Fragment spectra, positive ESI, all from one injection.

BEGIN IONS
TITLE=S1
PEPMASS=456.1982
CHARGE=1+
184.073 100 C5H15NO4P+
194.022 3
249.060 4
456.198 11 C18H35NO10P+ (precursor)
END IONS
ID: Best ion formula, uncertain: C18H35NO10P+. Likely class: Glycerophospholipids. Retention 0.8 min. CE 25.

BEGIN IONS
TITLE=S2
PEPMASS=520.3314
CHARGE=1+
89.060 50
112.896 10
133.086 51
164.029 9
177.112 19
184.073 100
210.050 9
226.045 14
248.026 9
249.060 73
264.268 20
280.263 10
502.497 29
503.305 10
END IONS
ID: Small ions: 133.086 C6H13O3+, 89.060 C4H9O2+. Often a marker: 133.086 (polyethylene glycol unit), 89.060 (polyethylene glycol unit); isomers are possible. The spectrum may be mixed. Retention 0.8 min. CE 25.

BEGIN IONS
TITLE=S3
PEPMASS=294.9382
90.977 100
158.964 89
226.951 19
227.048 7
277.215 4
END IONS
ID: Reads as inorganic or metal-containing ion. Retention 0.9 min. CE 25.

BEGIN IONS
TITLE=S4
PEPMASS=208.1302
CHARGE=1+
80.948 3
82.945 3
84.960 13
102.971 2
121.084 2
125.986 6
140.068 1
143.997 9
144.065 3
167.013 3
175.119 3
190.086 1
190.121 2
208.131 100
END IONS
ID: Mass differences fit H2O to 190.121, C5H8 to 140.068. Retention 0.9 min. CE 25.

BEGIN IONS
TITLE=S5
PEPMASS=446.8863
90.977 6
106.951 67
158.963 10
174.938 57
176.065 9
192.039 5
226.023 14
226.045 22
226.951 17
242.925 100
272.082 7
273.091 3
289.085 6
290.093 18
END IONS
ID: Reads as inorganic or metal-containing ion. Retention 0.9 min. CE 25.

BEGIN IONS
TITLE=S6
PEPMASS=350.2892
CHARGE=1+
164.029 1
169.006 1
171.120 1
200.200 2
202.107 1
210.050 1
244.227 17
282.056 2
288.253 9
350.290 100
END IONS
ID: Tentative formulas, best first: C18H40NO5+ (score 0.86, explains 62%). Under C18H40NO5+: fragments: 288.253 C16H34NO3+, 244.227 C14H30NO2+, 200.200 C12H26NO+. Retention 0.9 min. CE 25.

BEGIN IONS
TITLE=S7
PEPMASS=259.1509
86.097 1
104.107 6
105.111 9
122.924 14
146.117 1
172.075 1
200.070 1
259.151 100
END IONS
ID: No confident match or formula. Retention 0.9 min. CE 25.

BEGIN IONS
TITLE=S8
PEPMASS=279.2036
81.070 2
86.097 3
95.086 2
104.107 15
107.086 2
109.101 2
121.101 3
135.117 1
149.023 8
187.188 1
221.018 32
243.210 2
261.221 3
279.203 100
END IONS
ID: Small ions: 109.101 C8H13+, 104.107 C5H14NO+, 95.086 C7H11+, 86.097 C5H12N+, 81.070 C6H9+. Often a marker: 104.107 (choline); isomers are possible. Retention 0.9 min. CE 25.

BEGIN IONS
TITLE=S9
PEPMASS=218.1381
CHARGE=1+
85.029 27 C4H5O2+
88.076 44 C4H10NO+
106.086 66 C4H12NO2+
200.200 100
END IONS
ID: Ion formula C10H20NO4+; adduct and structure open. A better scan would help confirm this. The spectrum may be mixed. Retention 0.9 min. CE 25.

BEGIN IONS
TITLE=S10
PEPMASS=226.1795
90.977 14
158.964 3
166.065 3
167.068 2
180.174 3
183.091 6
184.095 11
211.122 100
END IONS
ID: Best ion formula, uncertain: C13H24NO2+. This ion alone may not settle the call. The spectrum may be mixed. Retention 0.9 min. CE 25.

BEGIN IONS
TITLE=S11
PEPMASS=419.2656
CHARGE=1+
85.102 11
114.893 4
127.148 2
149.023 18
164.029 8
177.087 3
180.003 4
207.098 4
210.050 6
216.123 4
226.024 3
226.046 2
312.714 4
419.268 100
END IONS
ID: Small ions: 149.023 C8H5O3+, 127.148 C9H19+, 85.102 C6H13+. Often a marker: 149.023 (phthalate); isomers are possible. Retention 0.9 min. CE 25.

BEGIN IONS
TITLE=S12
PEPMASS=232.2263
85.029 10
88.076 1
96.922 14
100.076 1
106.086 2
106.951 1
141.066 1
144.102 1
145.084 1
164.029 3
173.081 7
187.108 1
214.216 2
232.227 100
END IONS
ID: Mass differences fit H2O to 214.216. Small ions: 106.086 C4H12NO2+, 88.076 C4H10NO+. Retention 0.9 min. CE 25.

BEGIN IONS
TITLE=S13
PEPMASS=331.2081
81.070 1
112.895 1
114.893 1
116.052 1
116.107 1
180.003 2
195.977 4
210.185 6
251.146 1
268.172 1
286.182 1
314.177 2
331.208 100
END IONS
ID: Small ions: 116.107 C6H14NO+, 81.070 C6H9+. Retention 0.9 min. CE 25.

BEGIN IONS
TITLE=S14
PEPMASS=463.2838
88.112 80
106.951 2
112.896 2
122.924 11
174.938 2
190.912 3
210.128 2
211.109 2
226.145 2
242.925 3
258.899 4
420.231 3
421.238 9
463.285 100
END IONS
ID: Mass differences fit C3H6 to 421.238. Small ions: 88.112 C5H14N+. Retention 1.0 min. CE 25.

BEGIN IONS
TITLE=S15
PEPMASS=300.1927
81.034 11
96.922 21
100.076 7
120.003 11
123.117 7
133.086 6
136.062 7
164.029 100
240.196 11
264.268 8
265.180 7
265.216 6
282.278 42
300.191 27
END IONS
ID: Best ion formula, uncertain: C14H31KNO3+. This ion alone may not settle the call. Retention 1.0 min. CE 25.

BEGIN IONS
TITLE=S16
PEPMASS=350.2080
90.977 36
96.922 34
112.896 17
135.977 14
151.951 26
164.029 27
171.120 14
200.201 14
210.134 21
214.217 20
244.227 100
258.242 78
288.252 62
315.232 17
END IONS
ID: No annotation. Retention 1.0 min. CE 25.

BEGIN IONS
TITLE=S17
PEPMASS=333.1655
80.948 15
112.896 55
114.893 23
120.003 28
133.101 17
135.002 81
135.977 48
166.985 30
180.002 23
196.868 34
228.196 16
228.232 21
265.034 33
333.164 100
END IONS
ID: Small ions: 133.101 C10H13+. Retention 1.0 min. CE 25.

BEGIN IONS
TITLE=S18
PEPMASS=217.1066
80.948 94
89.060 6 C4H9O2+
90.977 33
111.044 24 C6H7O2+
129.055 9 C6H9O3+ loss of C4H8O2
133.101 5
155.070 64 C8H11O3+ loss of C2H6O2
159.117 5
173.081 57 C8H13O4+ loss of C2H4O
174.972 11
176.066 6
199.096 8 C10H15O4+ loss of H2O
199.188 9
217.106 100 C10H17O5+ (precursor)
END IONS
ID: C10H17O5+; most likely C10H16O5 as [M+H]+. No structure assigned. The spectrum may be mixed. Retention 1.0 min. CE 25.
Candidates, with the chance of each: 0.29 Lactone G (AA-DEG), O=C1CCCCC(=O)OCCOCCO1 as [M+H]+; 0.05 bis(2-hydroxyethyl) hexanedioate, O=C(CCCCC(=O)OCCO)OCCO as [M+H-H2O]+; 0.66 other

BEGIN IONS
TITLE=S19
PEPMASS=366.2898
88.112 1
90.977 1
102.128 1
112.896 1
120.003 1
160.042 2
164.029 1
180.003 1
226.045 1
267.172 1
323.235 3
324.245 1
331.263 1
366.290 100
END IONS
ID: Small ions: 102.128 C6H16N+, 88.112 C5H14N+. Retention 1.0 min. CE 25.

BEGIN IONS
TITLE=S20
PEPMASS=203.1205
76.022 1
83.086 4 C6H11+
121.043 31 C3H9N2OS+ loss of C6H10
158.063 2 C7H12NOS+ loss of C2H7N
160.075 1
161.079 4
185.209 2
203.121 100 C9H19N2OS+ (precursor)
END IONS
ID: C9H19N2OS+; most likely C9H18N2OS as [M+H]+. No structure assigned. Retention 1.0 min. CE 25.

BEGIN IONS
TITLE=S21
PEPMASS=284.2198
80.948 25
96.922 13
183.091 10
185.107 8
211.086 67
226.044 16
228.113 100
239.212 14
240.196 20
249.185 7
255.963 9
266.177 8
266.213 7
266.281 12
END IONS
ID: Ion formula C14H31NNaO3+; adduct and structure open. This ion alone may not settle the call. Retention 1.0 min. CE 25.

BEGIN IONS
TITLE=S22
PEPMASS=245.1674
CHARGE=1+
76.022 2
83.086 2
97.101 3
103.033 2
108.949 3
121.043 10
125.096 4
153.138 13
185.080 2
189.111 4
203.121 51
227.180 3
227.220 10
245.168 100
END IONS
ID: Mass differences fit C3H6 to 203.121. Small ions: 153.138 C9H17N2+, 125.096 C8H13O+. Tentative formulas, best first: C12H25N2OS+ (score 0.25, explains 72%). Retention 1.0 min. CE 25.

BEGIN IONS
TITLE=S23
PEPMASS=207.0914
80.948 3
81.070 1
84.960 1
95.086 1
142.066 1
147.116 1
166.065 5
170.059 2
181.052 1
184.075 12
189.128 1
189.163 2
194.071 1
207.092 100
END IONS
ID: Probably not a sample metabolite as such: calcium adduct ion, CaC8H15N4+. Retention 1.1 min. CE 25.

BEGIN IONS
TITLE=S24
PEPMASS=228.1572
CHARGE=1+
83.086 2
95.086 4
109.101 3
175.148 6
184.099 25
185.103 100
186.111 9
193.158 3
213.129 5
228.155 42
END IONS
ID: Ion formula C15H19N2+; adduct and structure open. What was isolated is the M+1 isotope of that ion. Retention 1.1 min. CE 25.

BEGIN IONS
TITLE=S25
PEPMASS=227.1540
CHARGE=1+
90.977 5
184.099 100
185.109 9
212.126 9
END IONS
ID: Tentative formulas, best first: C15H19N2+ (score 0.68, explains 49%). The first would be C15H18N2 as [M+H]+. Retention 1.1 min. CE 25.

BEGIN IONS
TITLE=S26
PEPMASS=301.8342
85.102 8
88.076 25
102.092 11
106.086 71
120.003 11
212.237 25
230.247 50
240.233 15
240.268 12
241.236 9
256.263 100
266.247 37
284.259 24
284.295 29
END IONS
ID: Small ions: 88.076 C4H10NO+. Retention 1.2 min. CE 25.

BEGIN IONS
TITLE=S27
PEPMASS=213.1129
82.945 2
85.065 1
88.076 7
99.080 1
149.095 1
149.132 1
153.090 1
177.091 3
177.127 2
195.101 1
195.137 2
196.087 12 C12H10N3+ loss of NH3
197.094 43 C12H11N3+•
213.113 100 C12H13N4+ (precursor)
END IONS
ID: C12H13N4+; most likely C12H12N4 as [M+H]+. No structure assigned. Retention 1.2 min. CE 25.
Candidates for C12H12N4 [M+H]+, with the chance of each: 0.12 carbazole-3,6,9-triamine, Nc1ccc2c(c1)c1cc(N)ccc1n2N; 0.10 carbazole-2,7,9-triamine, Nc1ccc2c3ccc(N)cc3n(N)c2c1; 0.05 5,10-dihydrophenazine-2,8-diamine, Nc1ccc2c(c1)Nc1cc(N)ccc1N2; 0.05 biphenylene-2,3,6,7-tetramine, Nc1cc2c(cc1N)-c1cc(N)c(N)cc1-2; 0.68 other

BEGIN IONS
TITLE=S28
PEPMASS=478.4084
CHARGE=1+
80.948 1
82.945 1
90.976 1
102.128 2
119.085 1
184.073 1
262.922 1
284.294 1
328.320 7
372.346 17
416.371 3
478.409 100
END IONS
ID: Small ions: 102.128 C6H16N+. Retention 1.3 min. CE 25.

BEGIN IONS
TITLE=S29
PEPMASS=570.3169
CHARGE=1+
86.097 2
184.073 100 C5H15NO4P+
570.319 3 C29H49NO8P+ (precursor)
END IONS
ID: Best ion formula, uncertain: C29H49NO8P+. Retention 1.3 min. CE 25.

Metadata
Organism or sample type: Homo sapiens
MS platform: ABI Sciex 6600 TripleTOF
Study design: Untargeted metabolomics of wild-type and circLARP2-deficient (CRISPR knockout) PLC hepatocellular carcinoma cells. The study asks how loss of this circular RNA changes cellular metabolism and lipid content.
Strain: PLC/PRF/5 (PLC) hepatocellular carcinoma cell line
Material: Cultured cells
Genotype: circLARP2 knockout
Run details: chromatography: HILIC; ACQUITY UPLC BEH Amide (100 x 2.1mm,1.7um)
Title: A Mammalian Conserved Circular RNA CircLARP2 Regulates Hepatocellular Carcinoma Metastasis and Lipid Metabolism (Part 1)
